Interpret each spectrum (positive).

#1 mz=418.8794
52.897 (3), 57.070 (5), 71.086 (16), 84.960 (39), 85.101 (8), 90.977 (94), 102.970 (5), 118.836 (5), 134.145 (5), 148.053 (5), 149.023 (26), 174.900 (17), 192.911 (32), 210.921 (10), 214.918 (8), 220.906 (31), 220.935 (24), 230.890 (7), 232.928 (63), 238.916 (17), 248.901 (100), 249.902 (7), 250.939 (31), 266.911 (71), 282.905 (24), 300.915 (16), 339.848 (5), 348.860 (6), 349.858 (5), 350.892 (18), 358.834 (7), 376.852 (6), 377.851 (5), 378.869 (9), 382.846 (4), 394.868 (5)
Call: Reads as inorganic or metal-containing ion. Retention 393 s.

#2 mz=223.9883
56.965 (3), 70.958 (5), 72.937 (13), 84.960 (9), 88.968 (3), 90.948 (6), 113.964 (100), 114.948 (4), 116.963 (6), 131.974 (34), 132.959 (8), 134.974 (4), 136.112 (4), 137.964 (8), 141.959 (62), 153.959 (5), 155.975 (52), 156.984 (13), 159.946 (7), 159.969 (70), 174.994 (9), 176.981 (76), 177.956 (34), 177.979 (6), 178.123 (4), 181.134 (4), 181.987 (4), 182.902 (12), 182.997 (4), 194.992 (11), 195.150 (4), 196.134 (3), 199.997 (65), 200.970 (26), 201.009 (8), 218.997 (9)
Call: Reads as inorganic or metal-containing ion. Retention 401 s.

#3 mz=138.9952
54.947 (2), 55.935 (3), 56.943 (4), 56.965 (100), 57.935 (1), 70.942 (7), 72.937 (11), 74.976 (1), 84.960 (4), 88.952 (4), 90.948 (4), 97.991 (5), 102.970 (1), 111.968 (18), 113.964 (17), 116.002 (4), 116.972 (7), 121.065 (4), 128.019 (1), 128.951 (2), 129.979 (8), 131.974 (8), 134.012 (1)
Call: Reads as inorganic or metal-containing ion. Retention 398 s.

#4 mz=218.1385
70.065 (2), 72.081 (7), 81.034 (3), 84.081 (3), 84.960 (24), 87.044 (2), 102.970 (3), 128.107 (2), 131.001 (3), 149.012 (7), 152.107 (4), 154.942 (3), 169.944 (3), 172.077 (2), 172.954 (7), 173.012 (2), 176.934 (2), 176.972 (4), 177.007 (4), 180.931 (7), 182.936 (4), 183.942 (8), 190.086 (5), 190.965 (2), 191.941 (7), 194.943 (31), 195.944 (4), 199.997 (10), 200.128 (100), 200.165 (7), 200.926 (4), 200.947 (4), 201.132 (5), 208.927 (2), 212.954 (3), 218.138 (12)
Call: Tentative composition C10H20NO4+. Retention 405 s.
Peak assignments: 218.138: precursor | 200.128: C10H18NO3+ (loss of H2O) | 152.107: C9H14NO+ (loss of CH6O3) | 72.081: C4H10N+

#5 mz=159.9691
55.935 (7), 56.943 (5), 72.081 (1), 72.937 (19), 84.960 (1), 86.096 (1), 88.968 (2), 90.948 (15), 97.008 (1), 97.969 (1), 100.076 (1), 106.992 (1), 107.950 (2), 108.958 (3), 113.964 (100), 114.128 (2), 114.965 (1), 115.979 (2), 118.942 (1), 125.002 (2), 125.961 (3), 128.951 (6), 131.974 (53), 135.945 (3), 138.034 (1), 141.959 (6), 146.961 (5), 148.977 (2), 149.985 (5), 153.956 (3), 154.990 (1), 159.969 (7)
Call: Reads as inorganic or metal-containing ion. Retention 408 s.

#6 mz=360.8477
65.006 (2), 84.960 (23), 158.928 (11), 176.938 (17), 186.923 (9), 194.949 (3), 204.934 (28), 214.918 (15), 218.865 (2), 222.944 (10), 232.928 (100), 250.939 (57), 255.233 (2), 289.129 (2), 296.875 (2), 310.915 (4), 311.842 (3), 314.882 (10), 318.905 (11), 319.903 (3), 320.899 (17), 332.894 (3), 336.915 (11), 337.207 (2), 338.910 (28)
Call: Reads as inorganic or metal-containing ion. Retention 399 s.

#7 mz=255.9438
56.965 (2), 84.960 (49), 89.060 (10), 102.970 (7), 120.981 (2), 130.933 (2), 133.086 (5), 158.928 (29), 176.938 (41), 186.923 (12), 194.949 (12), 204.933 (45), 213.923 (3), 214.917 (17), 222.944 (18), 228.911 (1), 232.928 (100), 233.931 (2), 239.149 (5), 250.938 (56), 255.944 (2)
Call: Reads as inorganic or metal-containing ion. Retention 397 s.

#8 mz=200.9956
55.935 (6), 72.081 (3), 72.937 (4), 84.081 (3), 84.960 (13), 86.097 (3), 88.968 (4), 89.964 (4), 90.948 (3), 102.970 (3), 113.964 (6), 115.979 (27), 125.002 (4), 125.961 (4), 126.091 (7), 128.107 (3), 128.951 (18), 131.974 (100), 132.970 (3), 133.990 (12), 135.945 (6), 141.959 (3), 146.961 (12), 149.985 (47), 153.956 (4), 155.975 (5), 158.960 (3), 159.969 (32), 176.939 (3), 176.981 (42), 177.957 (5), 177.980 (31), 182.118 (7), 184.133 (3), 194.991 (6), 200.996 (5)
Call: Reads as inorganic or metal-containing ion. Retention 394 s.

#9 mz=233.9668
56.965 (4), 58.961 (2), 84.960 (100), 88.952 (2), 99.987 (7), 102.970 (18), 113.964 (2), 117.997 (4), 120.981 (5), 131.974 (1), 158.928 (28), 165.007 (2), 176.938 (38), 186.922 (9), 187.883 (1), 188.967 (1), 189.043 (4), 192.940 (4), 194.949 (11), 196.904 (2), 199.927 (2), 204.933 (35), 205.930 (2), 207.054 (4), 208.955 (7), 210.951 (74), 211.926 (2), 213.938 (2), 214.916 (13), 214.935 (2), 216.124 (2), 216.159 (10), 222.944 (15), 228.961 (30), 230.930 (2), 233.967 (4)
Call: Reads as inorganic or metal-containing ion. Retention 395 s.

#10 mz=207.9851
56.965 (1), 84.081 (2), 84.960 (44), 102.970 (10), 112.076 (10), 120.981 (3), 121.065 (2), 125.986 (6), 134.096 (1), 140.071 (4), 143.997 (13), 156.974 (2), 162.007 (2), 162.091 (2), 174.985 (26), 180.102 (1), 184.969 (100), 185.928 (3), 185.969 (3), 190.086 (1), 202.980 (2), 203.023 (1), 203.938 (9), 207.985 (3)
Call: Reads as inorganic or metal-containing ion. Retention 405 s.

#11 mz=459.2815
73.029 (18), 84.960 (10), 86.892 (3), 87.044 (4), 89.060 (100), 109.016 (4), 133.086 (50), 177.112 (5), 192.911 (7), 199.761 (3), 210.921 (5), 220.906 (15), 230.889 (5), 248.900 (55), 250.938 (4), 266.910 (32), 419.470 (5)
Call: [M+H]+ of C20H42O11; best candidate, uncertain: decaethylene glycol, OCCOCCOCCOCCOCCOCCOCCOCCOCCOCCO. Likely class: Organooxygen compounds. Retention 400 s.
Peak assignments: 177.112: C8H17O4+ | 133.086: C6H13O3+ | 89.060: C4H9O2+ | 87.044: C4H7O2+ | 73.029: C3H5O2+
Ranked candidates for C20H42O11 [M+H]+: decaethylene glycol, OCCOCCOCCOCCOCCOCCOCCOCCOCCOCCO: 65% | none of these: 35%

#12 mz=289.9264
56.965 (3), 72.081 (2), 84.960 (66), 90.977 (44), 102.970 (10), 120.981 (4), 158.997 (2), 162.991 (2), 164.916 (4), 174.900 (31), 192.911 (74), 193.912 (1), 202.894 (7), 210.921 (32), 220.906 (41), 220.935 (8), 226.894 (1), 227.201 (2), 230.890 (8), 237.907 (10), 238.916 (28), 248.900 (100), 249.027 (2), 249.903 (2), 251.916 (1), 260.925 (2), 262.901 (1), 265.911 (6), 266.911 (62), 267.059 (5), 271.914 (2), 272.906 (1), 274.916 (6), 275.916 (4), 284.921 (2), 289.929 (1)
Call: Reads as inorganic or metal-containing ion. Retention 393 s.

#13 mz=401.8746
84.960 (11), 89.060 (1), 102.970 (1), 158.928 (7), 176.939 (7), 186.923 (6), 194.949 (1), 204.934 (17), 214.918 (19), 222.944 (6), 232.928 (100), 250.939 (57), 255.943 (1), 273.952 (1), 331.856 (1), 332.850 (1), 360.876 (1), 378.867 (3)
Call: Reads as inorganic or metal-containing ion. Retention 395 s.

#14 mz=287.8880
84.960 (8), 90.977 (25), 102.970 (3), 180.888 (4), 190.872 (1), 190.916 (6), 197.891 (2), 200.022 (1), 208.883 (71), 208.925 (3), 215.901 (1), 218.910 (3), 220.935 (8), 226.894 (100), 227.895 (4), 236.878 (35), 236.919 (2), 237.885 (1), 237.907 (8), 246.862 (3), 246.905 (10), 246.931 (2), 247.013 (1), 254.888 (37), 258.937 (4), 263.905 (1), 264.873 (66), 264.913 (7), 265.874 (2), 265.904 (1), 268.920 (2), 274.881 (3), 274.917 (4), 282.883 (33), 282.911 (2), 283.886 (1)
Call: Reads as inorganic or metal-containing ion. Retention 402 s.

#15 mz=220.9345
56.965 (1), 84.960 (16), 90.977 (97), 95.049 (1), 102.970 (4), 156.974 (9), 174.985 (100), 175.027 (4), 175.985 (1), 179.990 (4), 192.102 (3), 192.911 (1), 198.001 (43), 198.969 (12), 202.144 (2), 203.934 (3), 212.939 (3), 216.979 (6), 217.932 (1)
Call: Reads as inorganic or metal-containing ion. Retention 401 s.

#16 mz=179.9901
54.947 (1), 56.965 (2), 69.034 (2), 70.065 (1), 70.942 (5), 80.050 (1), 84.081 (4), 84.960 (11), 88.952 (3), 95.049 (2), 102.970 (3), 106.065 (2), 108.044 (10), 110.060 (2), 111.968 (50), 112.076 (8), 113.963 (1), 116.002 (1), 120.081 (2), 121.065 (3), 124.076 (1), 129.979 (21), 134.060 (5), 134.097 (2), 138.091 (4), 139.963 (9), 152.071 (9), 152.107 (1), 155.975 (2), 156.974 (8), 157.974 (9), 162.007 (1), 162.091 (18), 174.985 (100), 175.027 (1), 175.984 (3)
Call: No confident formula. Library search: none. Retention 406 s.

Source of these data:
Mass spectrometer: Q Exactive
Study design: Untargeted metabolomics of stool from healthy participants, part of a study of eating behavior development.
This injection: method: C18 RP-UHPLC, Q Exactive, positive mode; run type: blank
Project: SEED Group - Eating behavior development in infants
